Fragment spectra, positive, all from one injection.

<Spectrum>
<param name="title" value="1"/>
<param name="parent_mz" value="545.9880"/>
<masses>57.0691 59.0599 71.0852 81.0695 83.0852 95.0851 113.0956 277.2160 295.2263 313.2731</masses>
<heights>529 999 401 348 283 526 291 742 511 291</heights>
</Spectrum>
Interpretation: Fragments with one fitting formula: 83.0852 C6H11+, 81.0695 C6H9+, 71.0852 C5H11+. No formula scored well. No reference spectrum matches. tR 16.5 min.

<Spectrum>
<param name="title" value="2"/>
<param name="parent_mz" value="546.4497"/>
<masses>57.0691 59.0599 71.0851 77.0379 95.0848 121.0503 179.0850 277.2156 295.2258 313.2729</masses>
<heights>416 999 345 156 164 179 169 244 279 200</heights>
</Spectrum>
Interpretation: Fragments with one fitting formula: 71.0851 C5H11+. No formula scored well. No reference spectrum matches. tR 16.5 min.

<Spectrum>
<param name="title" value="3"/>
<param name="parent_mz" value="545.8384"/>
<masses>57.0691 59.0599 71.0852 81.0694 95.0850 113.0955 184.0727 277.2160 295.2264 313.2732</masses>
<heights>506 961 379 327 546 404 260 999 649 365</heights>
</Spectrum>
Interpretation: Fragments with one fitting formula: 71.0852 C5H11+. No formula scored well. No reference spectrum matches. tR 16.5 min.

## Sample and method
Species named by the depositors: Water
Study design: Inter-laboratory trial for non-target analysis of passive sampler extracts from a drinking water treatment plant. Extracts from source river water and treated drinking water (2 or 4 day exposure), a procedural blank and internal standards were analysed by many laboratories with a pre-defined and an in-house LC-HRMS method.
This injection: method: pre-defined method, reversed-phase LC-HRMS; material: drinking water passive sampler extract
